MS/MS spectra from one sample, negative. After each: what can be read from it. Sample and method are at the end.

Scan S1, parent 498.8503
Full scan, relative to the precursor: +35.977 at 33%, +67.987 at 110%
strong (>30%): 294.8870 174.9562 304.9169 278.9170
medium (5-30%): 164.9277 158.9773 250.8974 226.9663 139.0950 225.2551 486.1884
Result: Reads as inorganic or metal-containing ion. (p = 0.80). It comes off at 34 s. CE 25.

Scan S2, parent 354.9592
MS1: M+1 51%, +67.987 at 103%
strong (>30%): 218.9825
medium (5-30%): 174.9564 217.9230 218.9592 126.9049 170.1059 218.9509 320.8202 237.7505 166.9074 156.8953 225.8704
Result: Reads as inorganic or metal-containing ion. (p = 0.80). It comes off at 35 s. CE 25.

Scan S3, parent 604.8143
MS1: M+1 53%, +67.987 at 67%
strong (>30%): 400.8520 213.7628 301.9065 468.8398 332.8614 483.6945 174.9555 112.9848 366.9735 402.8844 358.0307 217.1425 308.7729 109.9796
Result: Reads as inorganic or metal-containing ion. (p = 0.65). It comes off at 34 s. CE 25.

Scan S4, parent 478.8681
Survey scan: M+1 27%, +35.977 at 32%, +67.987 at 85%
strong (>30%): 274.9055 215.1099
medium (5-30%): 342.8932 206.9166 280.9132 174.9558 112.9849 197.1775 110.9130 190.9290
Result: Reads as inorganic or metal-containing ion. (p = 0.80). It comes off at 34 s. CE 25.

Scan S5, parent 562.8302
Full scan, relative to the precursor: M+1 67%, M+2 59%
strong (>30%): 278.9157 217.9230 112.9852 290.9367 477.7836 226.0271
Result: Reads as inorganic or metal-containing ion. (p = 0.65). It comes off at 34 s. CE 25.

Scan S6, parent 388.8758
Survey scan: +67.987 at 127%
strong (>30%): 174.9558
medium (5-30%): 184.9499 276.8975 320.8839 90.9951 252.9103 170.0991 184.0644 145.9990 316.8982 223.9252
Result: Reads as inorganic or metal-containing ion. This scan alone may not settle the call. (p = 0.78). It comes off at 34 s. CE 25.

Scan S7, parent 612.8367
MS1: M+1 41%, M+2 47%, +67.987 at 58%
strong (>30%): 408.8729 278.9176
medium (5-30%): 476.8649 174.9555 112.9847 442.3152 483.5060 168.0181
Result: Reads as inorganic or metal-containing ion. (p = 0.80). It comes off at 36 s. CE 25.

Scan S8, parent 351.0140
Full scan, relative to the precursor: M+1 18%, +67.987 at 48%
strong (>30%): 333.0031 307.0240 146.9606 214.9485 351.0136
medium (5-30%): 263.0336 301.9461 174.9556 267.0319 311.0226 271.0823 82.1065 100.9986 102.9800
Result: Mass differences fit H2O to 333.0031, CO2 to 307.0240. C16H8NaO8-; most likely C16H10O8 as [M+Na-2H]-. No structure assigned. Class: Carboxylic acids and derivatives. This ion alone may not settle the call. (p = 0.89). It comes off at 33 s. CE 25.

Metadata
Source: Homo sapiens
MS platform: ABI Sciex 6600 TripleTOF
Sample: material: Cultured cells; strain: PLC/PRF/5 (PLC) hepatocellular carcinoma cell line; genotype: wild type; chromatography: HILIC; ACQUITY UPLC BEH Amide (100 x 2.1mm,1.7um)
Project: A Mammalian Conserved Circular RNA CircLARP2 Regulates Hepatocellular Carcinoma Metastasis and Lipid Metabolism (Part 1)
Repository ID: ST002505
